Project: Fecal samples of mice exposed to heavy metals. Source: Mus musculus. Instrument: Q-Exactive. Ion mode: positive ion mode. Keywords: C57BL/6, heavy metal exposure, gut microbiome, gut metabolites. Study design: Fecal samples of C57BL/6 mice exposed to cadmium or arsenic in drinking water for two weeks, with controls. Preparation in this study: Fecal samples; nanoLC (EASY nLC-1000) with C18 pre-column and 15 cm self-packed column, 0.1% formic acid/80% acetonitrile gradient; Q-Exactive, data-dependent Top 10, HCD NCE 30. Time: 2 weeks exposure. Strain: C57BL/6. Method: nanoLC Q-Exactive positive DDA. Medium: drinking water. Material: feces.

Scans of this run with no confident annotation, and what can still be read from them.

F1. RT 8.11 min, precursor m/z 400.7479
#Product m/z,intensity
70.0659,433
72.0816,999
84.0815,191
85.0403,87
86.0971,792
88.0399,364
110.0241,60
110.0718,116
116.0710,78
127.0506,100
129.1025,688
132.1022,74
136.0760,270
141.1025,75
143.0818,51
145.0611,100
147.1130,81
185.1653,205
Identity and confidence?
Low-mass fragments fit 147.1130 C6H15N2O2+, 145.0611 C5H9N2O3+, 143.0818 C6H11N2O2+, 127.0506 C5H7N2O2+, 116.0710 C5H10NO2+, 110.0718 C5H8N3+, 110.0241 C5H4NO2+, 88.0399 C3H6NO2+, 86.0971 C5H12N+, 85.0403 C3H5N2O+, 84.0815 C5H10N+, 72.0816 C4H10N+, 70.0659 C4H8N+. Often a marker: 86.0971 (leucine or isoleucine immonium), 84.0815 (lysine or pipecolate immonium), 70.0659 (proline immonium); isomers are possible. No formula scored well. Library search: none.

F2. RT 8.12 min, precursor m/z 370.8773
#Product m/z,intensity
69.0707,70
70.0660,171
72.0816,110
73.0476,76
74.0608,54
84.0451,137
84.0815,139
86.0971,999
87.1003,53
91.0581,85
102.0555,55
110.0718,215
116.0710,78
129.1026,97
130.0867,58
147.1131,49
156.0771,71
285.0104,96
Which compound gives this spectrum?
Low-mass fragments fit 156.0771 C6H10N3O2+, 116.0710 C5H10NO2+, 110.0718 C5H8N3+, 102.0555 C4H8NO2+, 86.0971 C5H12N+, 84.0815 C5H10N+, 84.0451 C4H6NO+, 74.0608 C3H8NO+, 72.0816 C4H10N+, 70.0660 C4H8N+, 69.0707 C5H9+. Often a marker: 110.0718 (histidine immonium), 86.0971 (leucine or isoleucine immonium), 70.0660 (proline immonium); isomers are possible. No formula scored well. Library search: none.

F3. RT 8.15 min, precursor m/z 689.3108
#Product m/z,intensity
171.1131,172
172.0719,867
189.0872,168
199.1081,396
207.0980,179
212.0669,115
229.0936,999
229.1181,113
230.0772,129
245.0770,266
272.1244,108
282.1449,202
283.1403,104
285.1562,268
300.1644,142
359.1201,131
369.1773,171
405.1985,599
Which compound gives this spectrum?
Low-mass fragments fit 172.0719 C6H10N3O3+. No formula scored well. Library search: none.
